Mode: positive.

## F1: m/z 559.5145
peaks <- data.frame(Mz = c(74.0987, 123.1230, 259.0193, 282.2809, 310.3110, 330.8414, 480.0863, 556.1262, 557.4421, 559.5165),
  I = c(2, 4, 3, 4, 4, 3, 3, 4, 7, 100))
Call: Best ion formula, uncertain: C34H68N2NaO2+. Another ion of the same compound would help confirm this. It comes off at 741 s.

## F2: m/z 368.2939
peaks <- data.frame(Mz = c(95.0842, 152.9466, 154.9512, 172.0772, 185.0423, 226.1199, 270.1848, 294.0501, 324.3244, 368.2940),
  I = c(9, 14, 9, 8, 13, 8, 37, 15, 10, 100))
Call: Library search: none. No confident formula. It comes off at 502 s.

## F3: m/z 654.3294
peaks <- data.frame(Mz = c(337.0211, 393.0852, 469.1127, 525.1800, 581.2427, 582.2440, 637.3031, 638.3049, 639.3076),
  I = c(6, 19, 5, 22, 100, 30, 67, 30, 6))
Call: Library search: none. Tentative formulas, best first: C36H49ClN3O6+ (score 0.11, explains 64%); C42H44N3O4+ (score 0.10, explains 63%). Losses from the precursor: NH3 to 637.3031. It comes off at 531 s.

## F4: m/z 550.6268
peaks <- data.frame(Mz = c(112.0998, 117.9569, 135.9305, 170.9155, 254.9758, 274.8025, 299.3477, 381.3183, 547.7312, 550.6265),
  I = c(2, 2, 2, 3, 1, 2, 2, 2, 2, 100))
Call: Likely inorganic or metal-containing ion. It comes off at 764 s.

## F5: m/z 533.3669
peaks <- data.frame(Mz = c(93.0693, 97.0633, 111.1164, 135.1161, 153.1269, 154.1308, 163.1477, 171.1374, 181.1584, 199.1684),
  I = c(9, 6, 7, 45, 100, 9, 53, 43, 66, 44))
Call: Tentatively CCCCCCCCCC(CC(=O)OC(CCCCCCC)CC(=O)O)OC1OC(C)C(O)C(O)C1O or a related isomer (C28H52O9, [M+H]+). Class: Fatty Acyls. It comes off at 488 s.
Ranked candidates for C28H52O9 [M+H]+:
  0.18 CCCCCCCCCC(CC(=O)OC(CCCCCCC)CC(=O)O)OC1OC(C)C(O)C(O)C1O
  0.18 CCCCCCCCCC(CC(=O)O)OC(=O)CC(CCCCCCC)OC1OC(C)C(O)C(O)C1O
  0.64 not listed

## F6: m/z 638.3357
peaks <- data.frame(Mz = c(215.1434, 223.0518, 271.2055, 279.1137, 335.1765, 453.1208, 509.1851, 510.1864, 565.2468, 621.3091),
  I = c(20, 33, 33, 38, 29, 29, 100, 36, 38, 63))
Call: [M+NH4]+ of C33H50O7P2; best candidate, uncertain: CC(C)(C)c1ccc(OP2OCC3(CO2)COP(=O)(Oc2ccc(C(C)(C)C)cc2C(C)(C)C)OC3)c(C(C)(C)C)c1. It comes off at 603 s.
Ranked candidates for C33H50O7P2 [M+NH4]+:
  0.53 CC(C)(C)c1ccc(OP2OCC3(CO2)COP(=O)(Oc2ccc(C(C)(C)C)cc2C(C)(C)C)OC3)c(C(C)(C)C)c1
  0.47 not listed

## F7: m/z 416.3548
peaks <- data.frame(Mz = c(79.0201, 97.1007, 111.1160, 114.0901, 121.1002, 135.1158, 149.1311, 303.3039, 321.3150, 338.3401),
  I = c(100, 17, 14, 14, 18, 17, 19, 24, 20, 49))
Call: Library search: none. No confident formula. Small ions: 121.1002 C9H13+, 111.1160 C8H15+, 97.1007 C7H13+. It comes off at 612 s.

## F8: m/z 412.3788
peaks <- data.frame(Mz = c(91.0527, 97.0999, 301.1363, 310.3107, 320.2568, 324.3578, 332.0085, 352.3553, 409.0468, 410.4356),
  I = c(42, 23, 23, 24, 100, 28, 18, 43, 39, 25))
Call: Best ion formula, uncertain: C25H50NO3+. It comes off at 627 s.

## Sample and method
Instrument: impact
Run type: standard
Material: Pseudomonas aeruginosa secondary metabolite standards (PA mix)
Study: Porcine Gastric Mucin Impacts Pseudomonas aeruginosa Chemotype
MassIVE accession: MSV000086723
